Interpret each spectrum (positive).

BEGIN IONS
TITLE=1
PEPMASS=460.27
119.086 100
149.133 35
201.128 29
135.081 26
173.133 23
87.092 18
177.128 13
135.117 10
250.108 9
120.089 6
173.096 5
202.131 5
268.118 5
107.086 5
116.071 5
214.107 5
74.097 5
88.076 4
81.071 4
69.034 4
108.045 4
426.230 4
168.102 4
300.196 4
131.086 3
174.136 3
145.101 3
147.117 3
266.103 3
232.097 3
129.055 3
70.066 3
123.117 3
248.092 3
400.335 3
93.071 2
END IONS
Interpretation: Low-mass fragments fit 173.133 C13H17+, 119.086 C9H11+, 87.092 C4H11N2+. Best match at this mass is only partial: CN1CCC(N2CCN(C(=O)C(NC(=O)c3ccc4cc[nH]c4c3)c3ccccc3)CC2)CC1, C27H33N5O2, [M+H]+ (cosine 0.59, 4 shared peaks). RT = 38.2 min

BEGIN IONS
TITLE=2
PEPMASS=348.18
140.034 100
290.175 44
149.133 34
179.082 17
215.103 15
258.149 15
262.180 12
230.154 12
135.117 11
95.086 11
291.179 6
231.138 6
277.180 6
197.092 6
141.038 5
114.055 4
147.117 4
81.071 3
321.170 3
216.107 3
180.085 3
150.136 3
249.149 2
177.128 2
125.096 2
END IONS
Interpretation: Low-mass fragments fit 140.034 C6H6NO3+, 95.086 C7H11+. RT = 38.2 min

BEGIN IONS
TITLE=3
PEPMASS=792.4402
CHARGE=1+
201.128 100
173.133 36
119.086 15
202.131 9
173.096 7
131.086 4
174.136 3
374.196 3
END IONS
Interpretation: Low-mass fragments fit 173.133 C13H17+, 119.086 C9H11+. RT = 38.1 min

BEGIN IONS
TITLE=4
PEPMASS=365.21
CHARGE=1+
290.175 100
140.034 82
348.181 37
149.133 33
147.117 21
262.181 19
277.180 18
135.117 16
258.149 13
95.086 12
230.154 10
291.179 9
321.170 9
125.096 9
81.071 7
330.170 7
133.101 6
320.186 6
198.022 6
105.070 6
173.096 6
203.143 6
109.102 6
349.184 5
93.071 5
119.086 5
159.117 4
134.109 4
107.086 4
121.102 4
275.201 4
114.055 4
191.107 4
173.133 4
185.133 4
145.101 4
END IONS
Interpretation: Low-mass fragments fit 147.117 C11H15+, 140.034 C6H6NO3+, 133.101 C10H13+, 125.096 C8H13O+, 109.102 C8H13+, 105.070 C8H9+, 95.086 C7H11+, 93.071 C7H9+, 81.071 C6H9+. RT = 38.1 min

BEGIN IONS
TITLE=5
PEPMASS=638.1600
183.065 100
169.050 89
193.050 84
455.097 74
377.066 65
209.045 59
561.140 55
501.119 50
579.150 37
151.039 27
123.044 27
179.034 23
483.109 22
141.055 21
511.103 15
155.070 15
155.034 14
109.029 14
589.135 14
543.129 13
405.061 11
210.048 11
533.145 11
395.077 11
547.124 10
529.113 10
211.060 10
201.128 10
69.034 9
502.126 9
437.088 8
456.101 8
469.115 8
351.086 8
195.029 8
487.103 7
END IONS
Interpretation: Low-mass fragments fit 123.044 C7H7O2+, 109.029 C6H5O2+, 69.034 C4H5O+. RT = 38.2 min

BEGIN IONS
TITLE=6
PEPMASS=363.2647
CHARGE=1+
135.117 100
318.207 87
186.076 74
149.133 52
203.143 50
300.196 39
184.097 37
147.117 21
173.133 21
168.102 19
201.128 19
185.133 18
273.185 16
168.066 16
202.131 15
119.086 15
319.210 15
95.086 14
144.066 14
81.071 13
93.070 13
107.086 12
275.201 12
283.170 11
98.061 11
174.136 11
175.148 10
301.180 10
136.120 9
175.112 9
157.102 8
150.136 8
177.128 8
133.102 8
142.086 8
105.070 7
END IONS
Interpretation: Low-mass fragments fit 173.133 C13H17+, 157.102 C12H13+, 147.117 C11H15+, 144.066 C6H10NO3+, 133.102 C10H13+, 119.086 C9H11+, 107.086 C8H11+, 105.070 C8H9+, 98.061 C5H8NO+, 95.086 C7H11+, 93.070 C7H9+, 81.071 C6H9+. RT = 38.2 min

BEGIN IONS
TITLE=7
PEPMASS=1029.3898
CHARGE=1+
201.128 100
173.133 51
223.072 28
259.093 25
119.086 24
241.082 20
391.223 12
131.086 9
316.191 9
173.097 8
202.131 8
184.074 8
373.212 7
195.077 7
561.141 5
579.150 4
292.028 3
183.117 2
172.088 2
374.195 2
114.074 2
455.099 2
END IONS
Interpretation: Low-mass fragments fit 173.133 C13H17+, 131.086 C10H11+, 119.086 C9H11+. RT = 38.2 min

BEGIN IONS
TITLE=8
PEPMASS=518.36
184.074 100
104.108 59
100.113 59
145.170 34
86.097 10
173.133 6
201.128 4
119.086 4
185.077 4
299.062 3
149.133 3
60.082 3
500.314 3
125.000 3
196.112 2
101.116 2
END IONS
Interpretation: Low-mass fragments fit 173.133 C13H17+, 145.170 C8H21N2+, 104.108 C5H14NO+, 100.113 C6H14N+, 86.097 C5H12N+. Commonly read as 104.108 (choline), though other structures fit. RT = 38.1 min

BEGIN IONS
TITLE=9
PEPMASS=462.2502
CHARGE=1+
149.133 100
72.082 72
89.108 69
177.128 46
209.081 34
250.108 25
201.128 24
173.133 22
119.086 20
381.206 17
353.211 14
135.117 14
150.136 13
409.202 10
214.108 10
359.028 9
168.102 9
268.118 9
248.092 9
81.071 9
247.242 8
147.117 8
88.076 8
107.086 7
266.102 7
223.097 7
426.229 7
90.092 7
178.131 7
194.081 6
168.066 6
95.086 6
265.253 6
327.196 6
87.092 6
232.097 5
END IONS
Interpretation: Low-mass fragments fit 173.133 C13H17+, 147.117 C11H15+, 119.086 C9H11+, 107.086 C8H11+, 95.086 C7H11+, 90.092 C4H12NO+, 89.108 C4H13N2+, 88.076 C4H10NO+, 87.092 C4H11N2+, 81.071 C6H9+, 72.082 C4H10N+. RT = 38.1 min

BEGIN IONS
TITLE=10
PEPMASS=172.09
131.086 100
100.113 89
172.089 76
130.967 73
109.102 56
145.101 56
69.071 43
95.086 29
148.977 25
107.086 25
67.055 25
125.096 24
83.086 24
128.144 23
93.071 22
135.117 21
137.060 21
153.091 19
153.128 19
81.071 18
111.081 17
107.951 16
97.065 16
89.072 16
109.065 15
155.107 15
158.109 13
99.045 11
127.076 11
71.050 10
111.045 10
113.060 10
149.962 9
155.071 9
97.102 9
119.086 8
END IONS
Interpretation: Low-mass fragments fit 131.086 C10H11+, 119.086 C9H11+, 109.102 C8H13+, 107.086 C8H11+, 97.102 C7H13+, 95.086 C7H11+, 93.071 C7H9+, 83.086 C6H11+, 81.071 C6H9+, 69.071 C5H9+, 67.055 C5H7+. RT = 38.1 min

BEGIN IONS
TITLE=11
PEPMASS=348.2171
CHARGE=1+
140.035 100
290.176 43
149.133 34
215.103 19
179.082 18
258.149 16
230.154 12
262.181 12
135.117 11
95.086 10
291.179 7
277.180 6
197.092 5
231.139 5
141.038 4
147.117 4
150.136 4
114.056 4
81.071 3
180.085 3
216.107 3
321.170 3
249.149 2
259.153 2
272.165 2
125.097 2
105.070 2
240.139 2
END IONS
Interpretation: Low-mass fragments fit 140.035 C6H6NO3+, 95.086 C7H11+. RT = 38.2 min

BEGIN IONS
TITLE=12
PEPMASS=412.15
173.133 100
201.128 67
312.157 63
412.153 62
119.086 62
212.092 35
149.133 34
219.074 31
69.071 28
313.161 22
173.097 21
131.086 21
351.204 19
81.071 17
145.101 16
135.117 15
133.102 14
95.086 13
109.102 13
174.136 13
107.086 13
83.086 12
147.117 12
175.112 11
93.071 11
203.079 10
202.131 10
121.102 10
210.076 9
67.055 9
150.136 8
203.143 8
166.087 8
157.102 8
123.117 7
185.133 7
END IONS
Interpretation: Low-mass fragments fit 173.133 C13H17+, 157.102 C12H13+, 147.117 C11H15+, 145.101 C11H13+, 133.102 C10H13+, 131.086 C10H11+, 123.117 C9H15+, 121.102 C9H13+, 119.086 C9H11+, 109.102 C8H13+, 107.086 C8H11+, 95.086 C7H11+, 93.071 C7H9+, 83.086 C6H11+, 81.071 C6H9+, 69.071 C5H9+, 67.055 C5H7+. RT = 38.1 min

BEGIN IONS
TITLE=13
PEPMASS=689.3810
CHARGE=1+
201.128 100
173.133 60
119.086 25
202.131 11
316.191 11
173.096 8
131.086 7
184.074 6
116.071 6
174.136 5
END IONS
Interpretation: Low-mass fragments fit 173.133 C13H17+, 131.086 C10H11+, 119.086 C9H11+, 116.071 C5H10NO2+. RT = 38.3 min

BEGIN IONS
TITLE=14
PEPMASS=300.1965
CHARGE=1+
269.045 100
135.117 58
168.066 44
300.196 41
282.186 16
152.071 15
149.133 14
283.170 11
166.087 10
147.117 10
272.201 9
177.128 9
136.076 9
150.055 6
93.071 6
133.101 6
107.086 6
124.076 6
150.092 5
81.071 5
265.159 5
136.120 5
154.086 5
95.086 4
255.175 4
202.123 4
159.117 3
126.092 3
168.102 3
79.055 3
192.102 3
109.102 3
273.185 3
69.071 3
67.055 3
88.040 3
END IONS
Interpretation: Low-mass fragments fit 147.117 C11H15+, 133.101 C10H13+, 124.076 C7H10NO+, 107.086 C8H11+, 93.071 C7H9+. RT = 38.2 min

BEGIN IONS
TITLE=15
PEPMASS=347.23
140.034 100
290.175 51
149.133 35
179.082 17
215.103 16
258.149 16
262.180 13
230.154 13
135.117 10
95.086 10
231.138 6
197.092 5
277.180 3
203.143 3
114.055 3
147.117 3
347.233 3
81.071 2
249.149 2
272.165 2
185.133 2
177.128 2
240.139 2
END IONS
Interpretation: Low-mass fragments fit 140.034 C6H6NO3+, 95.086 C7H11+. RT = 38.1 min

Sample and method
Source: Aspergillus aculeatus
Acquired on: Q Exactive
Data set: FAC-MS A terreus
